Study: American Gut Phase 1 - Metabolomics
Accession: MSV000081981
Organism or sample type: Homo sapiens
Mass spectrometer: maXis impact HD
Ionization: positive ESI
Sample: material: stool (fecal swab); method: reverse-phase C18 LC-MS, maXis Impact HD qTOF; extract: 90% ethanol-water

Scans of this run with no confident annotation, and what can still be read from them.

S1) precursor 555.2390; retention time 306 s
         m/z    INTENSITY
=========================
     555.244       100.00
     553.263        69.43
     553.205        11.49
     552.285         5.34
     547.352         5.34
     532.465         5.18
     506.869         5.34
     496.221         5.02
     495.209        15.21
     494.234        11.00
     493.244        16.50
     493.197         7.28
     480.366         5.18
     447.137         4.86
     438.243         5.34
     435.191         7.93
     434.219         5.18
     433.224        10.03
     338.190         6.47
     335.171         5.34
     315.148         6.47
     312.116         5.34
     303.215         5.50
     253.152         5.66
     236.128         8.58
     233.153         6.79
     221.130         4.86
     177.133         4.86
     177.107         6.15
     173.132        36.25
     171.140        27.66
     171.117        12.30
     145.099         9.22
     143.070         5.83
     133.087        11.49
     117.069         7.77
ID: Best ion formula, uncertain: C25H40NaO12+. A better scan would help confirm this.

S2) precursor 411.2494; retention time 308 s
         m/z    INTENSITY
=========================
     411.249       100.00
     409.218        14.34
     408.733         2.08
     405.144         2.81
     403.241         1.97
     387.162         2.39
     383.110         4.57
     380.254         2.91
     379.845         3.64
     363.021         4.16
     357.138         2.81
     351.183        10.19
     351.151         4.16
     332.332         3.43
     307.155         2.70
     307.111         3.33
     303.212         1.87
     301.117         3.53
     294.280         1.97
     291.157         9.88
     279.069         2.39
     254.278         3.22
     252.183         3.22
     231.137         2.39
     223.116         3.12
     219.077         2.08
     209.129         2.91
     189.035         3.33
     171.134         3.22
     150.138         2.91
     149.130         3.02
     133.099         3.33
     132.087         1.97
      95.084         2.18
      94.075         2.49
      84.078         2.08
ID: Best ion formula, uncertain: C24H36NaO4+. A better scan would help confirm this.

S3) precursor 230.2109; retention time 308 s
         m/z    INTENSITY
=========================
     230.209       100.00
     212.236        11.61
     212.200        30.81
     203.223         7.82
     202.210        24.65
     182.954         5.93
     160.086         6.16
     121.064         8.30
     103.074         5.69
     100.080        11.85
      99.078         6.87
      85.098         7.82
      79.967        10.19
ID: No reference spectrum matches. Formula: undetermined. Mass differences fit H2O to 212.200.

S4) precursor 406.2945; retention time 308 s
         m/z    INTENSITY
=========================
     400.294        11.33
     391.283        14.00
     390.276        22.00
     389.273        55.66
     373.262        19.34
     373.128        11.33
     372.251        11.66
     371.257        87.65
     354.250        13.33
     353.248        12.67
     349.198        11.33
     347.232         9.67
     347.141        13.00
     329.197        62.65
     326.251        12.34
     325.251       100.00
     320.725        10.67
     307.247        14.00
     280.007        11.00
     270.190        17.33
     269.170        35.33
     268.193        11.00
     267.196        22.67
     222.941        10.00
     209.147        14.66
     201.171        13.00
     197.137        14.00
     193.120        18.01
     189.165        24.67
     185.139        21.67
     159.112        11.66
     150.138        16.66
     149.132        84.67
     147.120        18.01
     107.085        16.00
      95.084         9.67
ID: Ion C24H40NO4+, likely [M+NH4]+ of C24H36O4; structure open.

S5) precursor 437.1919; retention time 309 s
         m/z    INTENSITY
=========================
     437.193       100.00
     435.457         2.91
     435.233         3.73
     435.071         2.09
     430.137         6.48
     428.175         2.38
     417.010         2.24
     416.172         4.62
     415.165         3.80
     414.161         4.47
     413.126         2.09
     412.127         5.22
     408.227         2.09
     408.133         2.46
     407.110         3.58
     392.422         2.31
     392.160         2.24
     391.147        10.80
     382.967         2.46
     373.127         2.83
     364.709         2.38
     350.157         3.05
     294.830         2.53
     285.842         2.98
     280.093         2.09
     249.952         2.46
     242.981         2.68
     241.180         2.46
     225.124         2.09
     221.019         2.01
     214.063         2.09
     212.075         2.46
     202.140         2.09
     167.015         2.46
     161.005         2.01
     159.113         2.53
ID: Best ion formula, uncertain: C24H30NaO6+. A better scan would help confirm this.

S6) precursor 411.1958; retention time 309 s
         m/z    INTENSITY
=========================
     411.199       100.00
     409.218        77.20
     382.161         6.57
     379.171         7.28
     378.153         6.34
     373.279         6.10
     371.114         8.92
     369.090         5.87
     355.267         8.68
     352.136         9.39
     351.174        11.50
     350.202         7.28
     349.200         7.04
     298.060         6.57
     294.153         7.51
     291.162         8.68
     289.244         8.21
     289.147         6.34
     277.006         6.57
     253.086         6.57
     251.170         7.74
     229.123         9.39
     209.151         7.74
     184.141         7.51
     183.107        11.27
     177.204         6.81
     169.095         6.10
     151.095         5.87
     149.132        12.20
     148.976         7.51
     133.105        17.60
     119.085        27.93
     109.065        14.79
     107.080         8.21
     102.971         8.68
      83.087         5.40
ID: Best ion formula, uncertain: C19H32NaO8+. A better scan would help confirm this.

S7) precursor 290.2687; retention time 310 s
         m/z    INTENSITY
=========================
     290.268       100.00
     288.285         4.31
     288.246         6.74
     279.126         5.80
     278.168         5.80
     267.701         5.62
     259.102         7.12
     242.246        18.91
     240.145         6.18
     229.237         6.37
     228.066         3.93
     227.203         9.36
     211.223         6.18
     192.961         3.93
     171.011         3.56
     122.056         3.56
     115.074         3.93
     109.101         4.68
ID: Best ion formula, uncertain: C16H36NO3+. A better scan would help confirm this.

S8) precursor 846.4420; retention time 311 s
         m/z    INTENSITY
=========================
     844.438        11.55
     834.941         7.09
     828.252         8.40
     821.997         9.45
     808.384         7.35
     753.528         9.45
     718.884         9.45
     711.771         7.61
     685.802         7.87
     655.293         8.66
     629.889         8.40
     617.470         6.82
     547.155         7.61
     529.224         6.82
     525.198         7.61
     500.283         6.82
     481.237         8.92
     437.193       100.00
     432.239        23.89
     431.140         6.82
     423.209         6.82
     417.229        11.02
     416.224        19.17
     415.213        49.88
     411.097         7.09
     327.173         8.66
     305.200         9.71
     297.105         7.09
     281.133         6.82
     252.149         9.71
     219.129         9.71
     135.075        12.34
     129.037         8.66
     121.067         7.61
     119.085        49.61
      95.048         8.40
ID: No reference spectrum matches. Formula: undetermined. Small ions: 119.085 C9H11+.

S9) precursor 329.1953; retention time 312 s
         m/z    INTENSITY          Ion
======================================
     327.195         8.89
     319.693         8.45
     311.198         4.89
     293.211         5.11
     291.870         5.11
     287.132         5.55
     277.211         7.11
     257.088         4.00
     254.875         4.67
     251.182         3.56
     239.091         4.89
     221.129         5.11
     189.162        10.00
     176.153         5.55
     175.050         8.00
     162.111         8.22
     155.086         4.00    C12H11+
     153.079         5.11
     150.131        14.22
     149.132       100.00    C11H17+
     147.118         6.22
     146.102         4.44
     137.098         4.00
     133.095         9.78
     129.075        10.22
     121.099         6.89
     113.092         3.78
     111.075         5.55
     107.089        13.33
      98.982        11.11
      94.074         4.67
      93.070         4.67      C7H9+
      91.058         6.67
      81.070         8.00      C6H9+
      79.056         8.45
ID: Best ion formula, uncertain: C17H29O6+. Confidence 0.59.

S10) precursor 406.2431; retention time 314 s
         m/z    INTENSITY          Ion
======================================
     406.243         4.39  precursor
     385.037         2.15
     372.268         2.25
     330.199         6.43
     329.197        43.46
     328.223         2.04
     327.215         9.30 C18H31O5+ (CH5NO3 lost)
     269.174         8.53  C15H25O4+
     209.158         2.15
     190.167         3.17
     150.135        14.15
     149.132       100.00    C11H17+
     147.115         4.60
     121.097         2.50
     107.085        11.80     C8H11+
      93.068         3.73
ID: Best ion formula, uncertain: C19H36NO8+. A better scan would help confirm this. Confidence 0.86.
Structure candidates for C19H32O8 [M+NH4]+, most likely first: icariside B5, CC1=CC(=O)CC(C)(C)C1(O)CCC(C)OC1OC(CO)C(O)C(O)C1O (0.06); Rehmaionoside C, CC(=O)C=CC1(O)C(C)(C)CCCC1(C)OC1OC(CO)C(O)C(O)C1O (0.04); something else (0.90)

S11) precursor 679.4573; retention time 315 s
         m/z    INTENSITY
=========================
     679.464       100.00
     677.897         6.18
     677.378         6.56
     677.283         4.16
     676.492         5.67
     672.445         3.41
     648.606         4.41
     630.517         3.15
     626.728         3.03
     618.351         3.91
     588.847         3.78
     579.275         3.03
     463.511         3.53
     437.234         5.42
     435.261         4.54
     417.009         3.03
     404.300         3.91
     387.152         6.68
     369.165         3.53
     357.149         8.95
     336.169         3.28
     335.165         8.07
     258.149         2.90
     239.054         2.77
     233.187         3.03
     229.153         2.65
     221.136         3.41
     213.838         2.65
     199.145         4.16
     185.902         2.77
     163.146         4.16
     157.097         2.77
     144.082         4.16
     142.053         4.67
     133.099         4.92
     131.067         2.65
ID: Best ion formula, uncertain: C33H68NaO12+. This ion alone may not settle the call.

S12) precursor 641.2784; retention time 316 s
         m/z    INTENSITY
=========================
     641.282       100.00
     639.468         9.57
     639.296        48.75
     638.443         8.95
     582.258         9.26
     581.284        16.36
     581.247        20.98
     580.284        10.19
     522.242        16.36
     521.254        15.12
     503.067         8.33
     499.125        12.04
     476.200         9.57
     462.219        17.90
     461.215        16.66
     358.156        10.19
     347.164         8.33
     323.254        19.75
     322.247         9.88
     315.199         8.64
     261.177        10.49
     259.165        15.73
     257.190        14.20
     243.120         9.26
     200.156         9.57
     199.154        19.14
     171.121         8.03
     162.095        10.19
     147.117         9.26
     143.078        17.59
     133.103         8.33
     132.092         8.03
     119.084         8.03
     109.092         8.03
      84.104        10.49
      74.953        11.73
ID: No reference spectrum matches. Formula: undetermined. Mass differences fit C6H12O6 to 461.215. Small ions: 147.117 C11H15+, 119.084 C9H11+.

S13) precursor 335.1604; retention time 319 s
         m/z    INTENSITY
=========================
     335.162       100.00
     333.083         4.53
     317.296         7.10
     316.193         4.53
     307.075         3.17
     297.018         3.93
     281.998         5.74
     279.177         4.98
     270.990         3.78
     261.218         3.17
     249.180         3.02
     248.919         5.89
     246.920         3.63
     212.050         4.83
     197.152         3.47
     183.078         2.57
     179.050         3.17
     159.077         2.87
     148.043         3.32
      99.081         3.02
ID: Best ion formula, uncertain: C20H24NaO3+. This ion alone may not settle the call.

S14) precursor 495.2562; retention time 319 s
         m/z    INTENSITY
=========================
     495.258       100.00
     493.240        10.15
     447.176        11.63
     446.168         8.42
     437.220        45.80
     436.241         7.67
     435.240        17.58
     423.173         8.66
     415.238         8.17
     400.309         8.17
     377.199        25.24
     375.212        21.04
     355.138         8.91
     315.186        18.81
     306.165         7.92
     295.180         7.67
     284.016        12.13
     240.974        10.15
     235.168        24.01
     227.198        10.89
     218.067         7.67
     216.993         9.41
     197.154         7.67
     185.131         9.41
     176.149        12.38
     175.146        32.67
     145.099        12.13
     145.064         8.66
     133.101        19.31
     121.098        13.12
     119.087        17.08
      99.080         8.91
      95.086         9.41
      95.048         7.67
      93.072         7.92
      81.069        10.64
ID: Best ion formula, uncertain: C24H40NaO9+. A better scan would help confirm this.

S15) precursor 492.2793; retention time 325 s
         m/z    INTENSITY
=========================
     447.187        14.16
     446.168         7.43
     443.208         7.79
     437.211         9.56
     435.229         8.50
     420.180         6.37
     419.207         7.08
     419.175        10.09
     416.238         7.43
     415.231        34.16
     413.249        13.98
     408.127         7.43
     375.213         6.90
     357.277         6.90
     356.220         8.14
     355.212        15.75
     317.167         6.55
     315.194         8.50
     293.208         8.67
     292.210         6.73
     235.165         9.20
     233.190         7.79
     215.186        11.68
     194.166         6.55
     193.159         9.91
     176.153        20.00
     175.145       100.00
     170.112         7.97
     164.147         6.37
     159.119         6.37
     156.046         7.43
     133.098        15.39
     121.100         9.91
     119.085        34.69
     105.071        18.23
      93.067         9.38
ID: Ion formula C23H42NO10+; adduct and structure open. A better scan would help confirm this. Some main peaks are unassigned, so the spectrum may be mixed.

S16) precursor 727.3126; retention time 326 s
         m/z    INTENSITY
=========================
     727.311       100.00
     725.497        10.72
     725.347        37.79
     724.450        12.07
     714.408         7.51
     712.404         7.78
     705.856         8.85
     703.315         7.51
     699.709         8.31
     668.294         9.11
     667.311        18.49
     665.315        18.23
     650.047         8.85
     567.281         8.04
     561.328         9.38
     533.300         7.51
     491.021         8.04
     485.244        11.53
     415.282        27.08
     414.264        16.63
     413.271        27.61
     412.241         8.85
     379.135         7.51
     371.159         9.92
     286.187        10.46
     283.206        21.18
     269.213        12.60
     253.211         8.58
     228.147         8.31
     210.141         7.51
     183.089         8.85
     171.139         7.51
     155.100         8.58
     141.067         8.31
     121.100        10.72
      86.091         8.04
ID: Best ion formula, uncertain: C33H52NaO16+. A better scan would help confirm this.
